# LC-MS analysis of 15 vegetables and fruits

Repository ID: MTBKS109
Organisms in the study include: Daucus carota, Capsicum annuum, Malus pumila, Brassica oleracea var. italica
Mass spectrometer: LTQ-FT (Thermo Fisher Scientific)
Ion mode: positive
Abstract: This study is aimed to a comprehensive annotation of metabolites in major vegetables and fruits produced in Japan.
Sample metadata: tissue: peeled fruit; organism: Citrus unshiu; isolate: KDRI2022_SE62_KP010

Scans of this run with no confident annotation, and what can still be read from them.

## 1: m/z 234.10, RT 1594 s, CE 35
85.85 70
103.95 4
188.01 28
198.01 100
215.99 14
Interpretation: Ion formula probably C9H16NO6+. The call may need more than this one scan.

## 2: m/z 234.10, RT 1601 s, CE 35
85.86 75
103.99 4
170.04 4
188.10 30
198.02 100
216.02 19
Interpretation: Ion formula probably C9H16NO6+. The call may need more than this one scan.

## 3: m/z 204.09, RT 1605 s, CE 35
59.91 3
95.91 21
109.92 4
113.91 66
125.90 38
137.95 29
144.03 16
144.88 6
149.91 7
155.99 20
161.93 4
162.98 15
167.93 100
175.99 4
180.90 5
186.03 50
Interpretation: Ion formula probably C8H14NO5+. The call may need more than this one scan.

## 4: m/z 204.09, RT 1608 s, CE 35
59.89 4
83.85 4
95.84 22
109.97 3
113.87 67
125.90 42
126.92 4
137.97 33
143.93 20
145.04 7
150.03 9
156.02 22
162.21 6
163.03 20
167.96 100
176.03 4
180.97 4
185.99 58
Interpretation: Ion formula probably C8H14NO5+. The call may need more than this one scan.

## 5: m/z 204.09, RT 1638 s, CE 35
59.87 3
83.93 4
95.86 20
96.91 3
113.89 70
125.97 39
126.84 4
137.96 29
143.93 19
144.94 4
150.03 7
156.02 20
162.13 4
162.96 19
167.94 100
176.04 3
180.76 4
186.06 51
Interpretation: Ion formula probably C8H14NO5+. The call may need more than this one scan.

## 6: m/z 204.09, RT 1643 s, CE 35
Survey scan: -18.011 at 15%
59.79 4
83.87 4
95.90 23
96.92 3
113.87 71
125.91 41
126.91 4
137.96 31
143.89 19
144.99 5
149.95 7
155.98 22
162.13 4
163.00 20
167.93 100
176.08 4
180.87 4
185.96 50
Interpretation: Ion formula probably C8H14NO5+. The call may need more than this one scan.

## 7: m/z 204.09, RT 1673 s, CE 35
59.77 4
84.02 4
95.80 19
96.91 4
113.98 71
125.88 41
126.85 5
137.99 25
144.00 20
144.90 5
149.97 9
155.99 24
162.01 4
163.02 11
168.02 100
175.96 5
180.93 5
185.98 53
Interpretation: Ion formula probably C8H14NO5+. The call may need more than this one scan.

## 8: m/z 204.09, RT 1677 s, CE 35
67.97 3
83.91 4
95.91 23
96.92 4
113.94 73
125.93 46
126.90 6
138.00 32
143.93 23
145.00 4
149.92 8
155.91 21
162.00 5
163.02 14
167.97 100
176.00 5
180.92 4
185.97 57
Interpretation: Ion formula probably C8H14NO5+. The call may need more than this one scan.

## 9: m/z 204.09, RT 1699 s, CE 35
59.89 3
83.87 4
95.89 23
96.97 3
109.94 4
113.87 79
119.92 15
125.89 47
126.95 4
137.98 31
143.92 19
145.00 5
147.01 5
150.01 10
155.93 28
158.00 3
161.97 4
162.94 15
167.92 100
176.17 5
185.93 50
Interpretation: Ion formula probably C8H14NO5+. The call may need more than this one scan.

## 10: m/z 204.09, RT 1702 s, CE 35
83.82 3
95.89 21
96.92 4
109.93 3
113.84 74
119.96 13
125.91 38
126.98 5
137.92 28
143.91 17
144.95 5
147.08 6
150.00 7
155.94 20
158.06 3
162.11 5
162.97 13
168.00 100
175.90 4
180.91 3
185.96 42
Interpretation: Ion formula probably C8H14NO5+. The call may need more than this one scan.

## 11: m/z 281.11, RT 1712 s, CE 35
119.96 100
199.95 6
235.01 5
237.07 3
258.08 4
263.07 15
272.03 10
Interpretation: Ion formula probably C13H17N2O5+. The call may need more than this one scan.

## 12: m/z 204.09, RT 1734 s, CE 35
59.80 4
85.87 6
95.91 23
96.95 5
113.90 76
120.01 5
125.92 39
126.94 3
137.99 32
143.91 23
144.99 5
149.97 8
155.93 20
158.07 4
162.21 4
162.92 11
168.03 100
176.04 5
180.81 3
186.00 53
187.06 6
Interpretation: Ion formula probably C8H14NO5+. The call may need more than this one scan.

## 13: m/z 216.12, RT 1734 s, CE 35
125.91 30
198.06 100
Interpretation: Ion formula probably C10H18NO4+. The call may need more than this one scan.

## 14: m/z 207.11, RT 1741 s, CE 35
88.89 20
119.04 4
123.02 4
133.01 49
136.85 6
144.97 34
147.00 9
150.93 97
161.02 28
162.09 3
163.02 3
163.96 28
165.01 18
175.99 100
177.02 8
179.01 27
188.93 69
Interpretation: Ion formula probably C11H15N2O2+. The call may need more than this one scan.

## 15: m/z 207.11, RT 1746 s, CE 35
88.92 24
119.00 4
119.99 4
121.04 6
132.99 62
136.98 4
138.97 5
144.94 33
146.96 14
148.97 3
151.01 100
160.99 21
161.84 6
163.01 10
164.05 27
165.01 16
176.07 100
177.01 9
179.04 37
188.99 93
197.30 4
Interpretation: Ion formula probably C11H15N2O2+. The call may need more than this one scan.

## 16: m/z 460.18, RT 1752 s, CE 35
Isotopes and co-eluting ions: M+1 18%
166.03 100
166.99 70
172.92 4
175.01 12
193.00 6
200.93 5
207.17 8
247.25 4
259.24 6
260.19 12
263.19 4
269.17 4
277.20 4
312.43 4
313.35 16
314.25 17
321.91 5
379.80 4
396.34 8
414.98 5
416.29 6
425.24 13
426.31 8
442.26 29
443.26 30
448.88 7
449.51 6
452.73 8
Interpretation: Ion formula probably C20H30NO11+. The call may need more than this one scan.

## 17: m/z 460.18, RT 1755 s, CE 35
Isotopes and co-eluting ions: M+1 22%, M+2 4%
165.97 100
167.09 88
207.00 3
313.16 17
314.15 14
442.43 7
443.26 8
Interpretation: Ion formula probably C20H30NO11+. The call may need more than this one scan.

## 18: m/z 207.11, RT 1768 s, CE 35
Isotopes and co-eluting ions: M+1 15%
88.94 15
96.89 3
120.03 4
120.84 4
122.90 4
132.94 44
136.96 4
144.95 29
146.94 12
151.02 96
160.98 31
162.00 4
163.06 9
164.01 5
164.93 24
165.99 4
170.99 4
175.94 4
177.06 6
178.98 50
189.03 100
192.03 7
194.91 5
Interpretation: Ion formula probably C11H15N2O2+. The call may need more than this one scan.

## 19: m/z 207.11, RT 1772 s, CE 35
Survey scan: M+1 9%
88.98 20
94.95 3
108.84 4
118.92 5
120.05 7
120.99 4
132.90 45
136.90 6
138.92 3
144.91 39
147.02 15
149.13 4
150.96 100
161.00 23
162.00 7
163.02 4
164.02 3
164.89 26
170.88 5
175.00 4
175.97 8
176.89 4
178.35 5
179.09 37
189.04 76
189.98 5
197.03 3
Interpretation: Ion formula probably C11H15N2O2+. The call may need more than this one scan.
